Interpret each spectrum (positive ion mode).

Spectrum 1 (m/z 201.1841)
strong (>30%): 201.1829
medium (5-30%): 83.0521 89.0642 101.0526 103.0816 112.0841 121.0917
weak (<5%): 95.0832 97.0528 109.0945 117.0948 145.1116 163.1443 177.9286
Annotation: Ion formula C12H25O2+; adduct and structure open. This scan alone may not settle the call. Observed at 377 s.

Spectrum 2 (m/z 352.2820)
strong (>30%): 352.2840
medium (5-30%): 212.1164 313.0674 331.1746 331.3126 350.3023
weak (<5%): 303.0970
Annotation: Ion formula C19H39NNaO3+; adduct and structure open. This ion alone may not settle the call. Observed at 378 s.

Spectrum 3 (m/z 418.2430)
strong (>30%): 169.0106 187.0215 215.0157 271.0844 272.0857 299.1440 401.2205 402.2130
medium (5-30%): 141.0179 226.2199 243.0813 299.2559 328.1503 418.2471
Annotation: Ion formula C20H36NO8+; adduct and structure open. This scan alone may not settle the call. Some main peaks are unassigned, so the spectrum may be mixed. Observed at 379 s.

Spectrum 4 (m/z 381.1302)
strong (>30%): 261.1072 [C13H18NaO4+] 381.1290 [C20H22NaO6+ (precursor)]
medium (5-30%): 138.0884 189.9303 247.1209 262.1164 319.2352 338.2291 363.2837 363.3073 364.3088 372.2081
weak (<5%): 213.1555 290.1925
Annotation: Best ion formula, uncertain: C20H22NaO6+. This scan alone may not settle the call. Estimated probability 0.83. Observed at 380 s.

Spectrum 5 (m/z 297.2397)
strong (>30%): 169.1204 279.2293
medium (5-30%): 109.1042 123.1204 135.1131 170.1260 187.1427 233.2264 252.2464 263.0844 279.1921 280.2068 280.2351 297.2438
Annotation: Ion formula C18H33O3+; adduct and structure open. This scan alone may not settle the call. Some main peaks are unassigned, so the spectrum may be mixed. Observed at 380 s.

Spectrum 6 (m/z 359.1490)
strong (>30%): 105.0348 [C7H5O+] 163.0747 [C10H11O2+] 179.0682
medium (5-30%): 99.0792 [C6H11O+] 106.0367 121.0047 121.0188 164.0775 180.0665 191.0938 222.1125 266.2563 279.2377 343.1457
Annotation: Likely formula C20H22O6 ([M+H]+, ion C20H23O6+). This scan alone may not settle the call. Estimated probability 0.84. Observed at 380 s.

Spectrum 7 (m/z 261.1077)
strong (>30%): 261.1101 [C13H18NaO4+ (precursor)]
medium (5-30%): 203.0579 203.1054
weak (<5%): 95.0504 [C6H7O+]
Annotation: Likely formula C13H18O4 ([M+Na]+, ion C13H18NaO4+). This ion alone may not settle the call. Estimated probability 0.92. Observed at 381 s.

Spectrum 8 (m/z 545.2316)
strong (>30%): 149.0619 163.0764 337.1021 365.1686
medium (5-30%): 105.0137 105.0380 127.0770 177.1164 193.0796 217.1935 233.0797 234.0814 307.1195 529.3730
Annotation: Best ion formula, uncertain: C29H37O10+. This ion alone may not settle the call. Some main peaks are unassigned, so the spectrum may be mixed. Observed at 383 s.

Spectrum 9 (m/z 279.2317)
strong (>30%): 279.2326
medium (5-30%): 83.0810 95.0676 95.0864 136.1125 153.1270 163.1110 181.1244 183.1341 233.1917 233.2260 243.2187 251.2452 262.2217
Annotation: Best ion formula, uncertain: C18H31O2+. Observed at 384 s.

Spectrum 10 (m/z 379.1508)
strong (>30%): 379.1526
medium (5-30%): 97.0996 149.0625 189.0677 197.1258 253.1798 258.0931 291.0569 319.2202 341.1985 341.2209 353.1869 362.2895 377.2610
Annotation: Ion formula C21H24NaO5+; adduct and structure open. This ion alone may not settle the call. Observed at 386 s.

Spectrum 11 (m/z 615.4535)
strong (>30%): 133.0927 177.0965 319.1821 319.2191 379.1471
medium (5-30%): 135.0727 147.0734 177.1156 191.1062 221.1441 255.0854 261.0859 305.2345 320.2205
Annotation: Best ion formula, uncertain: C36H64NaO6+. This scan alone may not settle the call. Some main peaks are unassigned, so the spectrum may be mixed. Observed at 386 s.

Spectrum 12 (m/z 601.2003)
strong (>30%): 601.2014 [C32H34NaO10+ (precursor)]
medium (5-30%): 233.0795 365.1355 381.0926 [C19H18NaO7+]
weak (<5%): 133.0852 [C6H13O3+] 167.1047 [C8H16NaO2+] 168.0969 199.1292 [C9H20NaO3+] 234.0963 261.0877 [C16H14NaO2+] 261.1131 [C15H17O4+] 298.2475 382.0946 598.4541
Annotation: Best ion formula, uncertain: C32H34NaO10+. This ion alone may not settle the call. Estimated probability 0.74. Observed at 390 s.

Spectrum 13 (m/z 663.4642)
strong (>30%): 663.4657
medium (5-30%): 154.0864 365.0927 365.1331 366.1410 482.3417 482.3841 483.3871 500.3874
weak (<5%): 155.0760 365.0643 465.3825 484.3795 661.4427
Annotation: Best ion formula, uncertain: C33H68NaO11+. This ion alone may not settle the call. Observed at 390 s.

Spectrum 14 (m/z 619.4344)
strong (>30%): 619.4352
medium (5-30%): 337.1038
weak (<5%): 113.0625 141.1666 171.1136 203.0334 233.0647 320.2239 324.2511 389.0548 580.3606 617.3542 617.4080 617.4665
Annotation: Ion formula C31H64NaO10+; adduct and structure open. This ion alone may not settle the call. Observed at 390 s.

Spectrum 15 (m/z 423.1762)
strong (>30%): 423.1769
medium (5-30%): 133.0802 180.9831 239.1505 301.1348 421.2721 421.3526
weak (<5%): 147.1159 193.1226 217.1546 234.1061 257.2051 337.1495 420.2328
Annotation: Ion formula C23H28NaO6+; adduct and structure open. This scan alone may not settle the call. Observed at 391 s.

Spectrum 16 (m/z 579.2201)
strong (>30%): 149.0604 [C9H9O2+] 163.0760 [C10H11O2+]
medium (5-30%): 105.0353 [C7H5O+] 164.0783 193.0797 221.1114 341.1052 [C19H17O6+] 366.1355 399.1368 [C29H19O2+] 576.4169 577.4158
weak (<5%): 133.0908 150.0610 365.1391 [C22H21O5+]
Annotation: Likely formula C32H34O10 ([M+H]+, ion C32H35O10+). Class: Benzene and substituted derivatives. Estimated probability 0.72. Observed at 391 s.

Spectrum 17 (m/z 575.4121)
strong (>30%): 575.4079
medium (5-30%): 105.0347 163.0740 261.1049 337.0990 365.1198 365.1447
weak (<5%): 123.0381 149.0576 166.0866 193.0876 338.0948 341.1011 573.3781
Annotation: Ion formula C29H60NaO9+; adduct and structure open. This ion alone may not settle the call. Observed at 392 s.

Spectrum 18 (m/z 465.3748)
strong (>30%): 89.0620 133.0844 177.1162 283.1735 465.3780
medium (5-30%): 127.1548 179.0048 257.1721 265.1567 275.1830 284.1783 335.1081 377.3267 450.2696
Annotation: Best ion formula, uncertain: C25H53O7+. This scan alone may not settle the call. Some main peaks are unassigned, so the spectrum may be mixed. Observed at 397 s.

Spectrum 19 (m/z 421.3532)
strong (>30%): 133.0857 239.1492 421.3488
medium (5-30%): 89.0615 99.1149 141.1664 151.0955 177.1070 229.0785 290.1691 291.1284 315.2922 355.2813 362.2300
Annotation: Best ion formula, uncertain: C23H49O6+. Observed at 400 s.

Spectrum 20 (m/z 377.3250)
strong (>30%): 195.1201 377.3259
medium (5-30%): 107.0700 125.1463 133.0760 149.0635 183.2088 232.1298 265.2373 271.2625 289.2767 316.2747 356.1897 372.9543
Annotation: Likely formula C21H44O5 ([M+H]+, ion C21H45O5+). Observed at 401 s.

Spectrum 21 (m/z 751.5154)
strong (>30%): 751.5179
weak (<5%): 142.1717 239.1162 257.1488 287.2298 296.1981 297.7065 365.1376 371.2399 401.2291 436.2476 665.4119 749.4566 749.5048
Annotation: Best ion formula, uncertain: C37H76NaO13+. This ion alone may not settle the call. Observed at 403 s.

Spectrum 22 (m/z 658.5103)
strong (>30%): 355.2835 [C21H39O4+]
medium (5-30%): 133.0851 [C6H13O3+] 160.9593 163.1134 [C11H15O+] 177.1125 [C8H17O4+] 271.2571 325.1698 355.1844 355.2262 [C23H31O3+] 356.2237 356.2848 357.2658 [C20H37O5+] 597.4494 617.8763
Annotation: Best ion formula, uncertain: C33H72NO11+. Estimated probability 0.58. Observed at 403 s.
Structure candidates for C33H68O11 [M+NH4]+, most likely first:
C13-Alcohol-10-ethoxylate, CCCCCCCCCCCCCOCCOCCOCCOCCOCCOCCOCCOCCOCCOCCO 0.15
not listed 0.85

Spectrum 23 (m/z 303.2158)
strong (>30%): 89.0242 [C3H5O3+] 145.0866 [C7H13O3+]
medium (5-30%): 146.0867 201.1475 [C11H21O3+]
weak (<5%): 90.0280 99.0025 173.0611 173.0843 191.0935 202.1576 219.1535 229.1419 247.1568 303.2181 [C16H31O5+ (precursor)]
Annotation: [M+H]+ of C16H30O5, probably dibutyl 2-butoxybutanedioate, CCCCOC(=O)CC(OCCCC)C(=O)OCCCC. Estimated probability 0.72. Observed at 404 s.
Structure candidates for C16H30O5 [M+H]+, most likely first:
dibutyl 2-butoxybutanedioate, CCCCOC(=O)CC(OCCCC)C(=O)OCCCC 0.72
bis(2-methylpropyl) 2-(2-methylpropoxy)butanedioate, CC(C)COC(=O)CC(OCC(C)C)C(=O)OCC(C)C 0.03
not listed 0.25

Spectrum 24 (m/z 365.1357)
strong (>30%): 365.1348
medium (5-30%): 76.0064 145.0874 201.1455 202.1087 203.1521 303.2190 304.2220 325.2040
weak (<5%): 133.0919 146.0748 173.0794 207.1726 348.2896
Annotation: Ion formula C20H22NaO5+; adduct and structure open. This ion alone may not settle the call. Observed at 404 s.

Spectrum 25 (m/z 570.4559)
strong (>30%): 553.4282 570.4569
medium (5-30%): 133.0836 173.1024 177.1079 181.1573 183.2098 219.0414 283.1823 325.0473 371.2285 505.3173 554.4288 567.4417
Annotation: Ion formula C29H64NO9+; adduct and structure open. This scan alone may not settle the call. Observed at 404 s.

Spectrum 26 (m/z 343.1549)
strong (>30%): 163.0740 [C10H11O2+]
medium (5-30%): 105.0325 [C7H5O+] 106.0368 113.0241 [C5H5O3+] 164.0775 165.0800 215.0815 246.2190 271.1480 281.2738 341.2034 341.2795
weak (<5%): 144.1006 255.1996
Annotation: [M+H]+ of C20H22O5; best candidate, uncertain: Di(propylene glycol) dibenzoate, CC(COCC(C)OC(=O)c1ccccc1)OC(=O)c1ccccc1. This scan alone may not settle the call. Estimated probability 0.52. Observed at 406 s.
Structure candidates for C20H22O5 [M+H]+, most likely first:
Di(propylene glycol) dibenzoate, CC(COCC(C)OC(=O)c1ccccc1)OC(=O)c1ccccc1 0.52
3-(3-benzoyloxypropoxy)propyl benzoate, O=C(OCCCOCCCOC(=O)c1ccccc1)c1ccccc1 0.07
2-(2-benzoyloxypropoxy)propyl benzoate, CC(COC(=O)c1ccccc1)OCC(C)OC(=O)c1ccccc1 0.05
not listed 0.36

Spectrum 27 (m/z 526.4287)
strong (>30%): 509.4041 [C27H57O8+]
medium (5-30%): 89.0605 133.0832 177.1120 183.2125 [C13H27+] 221.1341 237.1388 239.1478 [C10H23O6+] 271.2707 283.1695 327.2132 465.3776 [C25H53O7+] 510.4119 524.3693
Annotation: Likely formula C27H56O8 ([M+NH4]+, ion C27H60NO8+). Class: Organooxygen compounds. This scan alone may not settle the call. Estimated probability 0.84. Observed at 406 s.
Structure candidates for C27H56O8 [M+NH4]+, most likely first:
CCCCCCCCCCCCCOCCOCCOCCOCCOCCOCCOCCO 0.18
CC(C)CCCCCCCCCCOCCOCCOCCOCCOCCOCCOCCO 0.13
not listed 0.69

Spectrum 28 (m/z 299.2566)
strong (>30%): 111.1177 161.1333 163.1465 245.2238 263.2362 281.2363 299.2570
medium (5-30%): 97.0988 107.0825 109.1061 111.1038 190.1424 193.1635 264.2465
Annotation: Best ion formula, uncertain: C18H35O3+. Some main peaks are unassigned, so the spectrum may be mixed. Observed at 407 s.

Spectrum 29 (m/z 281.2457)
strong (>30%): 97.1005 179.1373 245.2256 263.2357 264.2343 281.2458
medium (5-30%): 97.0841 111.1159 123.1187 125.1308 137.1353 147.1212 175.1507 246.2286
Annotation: Ion formula C18H33O2+; adduct and structure open. Some main peaks are unassigned, so the spectrum may be mixed. Observed at 407 s.

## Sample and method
Species: Homo sapiens
Acquired on: maXis
Study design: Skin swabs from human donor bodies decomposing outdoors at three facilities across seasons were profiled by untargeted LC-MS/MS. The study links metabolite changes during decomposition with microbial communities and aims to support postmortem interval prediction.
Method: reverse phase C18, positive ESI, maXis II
Treatment: decomposition of donor body outdoors
Extract: 80% methanol
Material: skin swab
Clinical group: deceased
Study: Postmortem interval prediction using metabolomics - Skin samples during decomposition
